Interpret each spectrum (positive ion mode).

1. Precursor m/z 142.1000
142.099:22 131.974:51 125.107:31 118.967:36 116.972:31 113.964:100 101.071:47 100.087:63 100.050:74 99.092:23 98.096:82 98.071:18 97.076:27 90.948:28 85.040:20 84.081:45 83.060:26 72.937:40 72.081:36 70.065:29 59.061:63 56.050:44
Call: Formula: undetermined. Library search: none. Retention time: 5.8 min.

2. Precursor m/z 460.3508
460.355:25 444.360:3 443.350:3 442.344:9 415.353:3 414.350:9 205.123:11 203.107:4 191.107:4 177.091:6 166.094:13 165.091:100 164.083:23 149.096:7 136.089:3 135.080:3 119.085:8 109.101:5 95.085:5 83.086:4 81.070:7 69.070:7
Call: Ion formula C29H47O4+; adduct and structure open. Likely class: Prenol lipids. What was isolated is the M+1 isotope of that ion. Retention time: 5.9 min.

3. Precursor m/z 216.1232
216.125:100[C11H14N5+ precursor] 194.021:22 180.079:25 176.108:47 176.095:41 175.098:81[C9H11N4+ (C2H3N lost)] 174.091:17[C9H10N4+•] 173.082:36[C9H9N4+ (C2H5N lost)] 163.098:14[C8H11N4+ (C3H3N lost)] 149.082:32[C7H9N4+ (C4H5N lost)] 148.089:24 136.089:29 135.068:30 134.071:80[C7H8N3+ (C4H6N2 lost)] 122.071:22[C6H8N3+ (C5H6N2 lost)] 110.071:16[C5H8N3+] 109.076:16[C6H9N2+] 108.056:14[C5H6N3+] 107.060:20[C6H7N2+] 97.076:20[C5H9N2+] 95.060:24[C5H7N2+] 81.045:20[C4H5N2+]
Call: Ion formula probably C11H14N5+. A better scan would help confirm this. Retention time: 5.9 min.

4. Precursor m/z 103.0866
103.087:6[C4H11N2O+ precursor] 86.096:16 86.060:6[C4H8NO+ (NH3 lost)] 85.076:5[C4H9N2+ (H2O lost)] 84.081:3 81.021:7 77.026:5 72.081:4 64.019:40 63.011:16 62.929:41 61.040:9 60.081:18[C3H10N+ (HNCO lost)] 60.064:22 60.058:7 60.045:23[C2H6NO+ (C2H5N lost)] 59.061:100[C2H7N2+ (C2H4O lost)] 58.066:19[C3H8N+ (CH3NO lost)] 57.053:3 56.050:35[C3H6N+ (CH5NO lost)] 55.018:18[C3H3O+ (CH8N2 lost)] 53.998:4
Call: Ion C4H11N2O+, likely [M+H]+ of C4H10N2O; structure open. Retention time: 6.9 min.

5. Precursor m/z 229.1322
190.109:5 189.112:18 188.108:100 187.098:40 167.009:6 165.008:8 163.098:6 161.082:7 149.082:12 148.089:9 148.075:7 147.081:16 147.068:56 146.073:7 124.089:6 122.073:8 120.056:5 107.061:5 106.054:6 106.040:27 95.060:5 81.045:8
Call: Fragments with one fitting formula: 95.060 C5H7N2+, 81.045 C4H5N2+. Formula candidates: C14H17N2O+, score 0.25. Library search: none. Retention time: 7.5 min.

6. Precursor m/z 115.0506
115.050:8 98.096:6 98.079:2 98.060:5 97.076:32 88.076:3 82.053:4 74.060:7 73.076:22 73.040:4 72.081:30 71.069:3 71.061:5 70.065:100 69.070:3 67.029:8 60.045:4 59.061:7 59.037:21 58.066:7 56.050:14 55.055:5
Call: Ion formula probably C4H7N2O2+. This spectrum alone may not be enough to confirm it. Some main peaks are unassigned, so the spectrum may be mixed. Retention time: 7.6 min.

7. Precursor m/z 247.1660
237.912:4 224.931:17 220.908:6 192.913:12 125.092:4 124.087:100[C6H10N3+] 115.003:3 96.886:3 84.961:19
Call: Ion formula probably C12H19N6+. Retention time: 8.8 min.

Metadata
Organism: Mus musculus
Acquired on: Q Exactive
Medium: high-fat diet
Time: age 16 weeks
Genotype: Ldlr knockout
Health: obstructive sleep apnea model
Treatment: intermittent hypoxia and hypercapnia
Material: feces
Method: RPLC positive mode Q Exactive
Study: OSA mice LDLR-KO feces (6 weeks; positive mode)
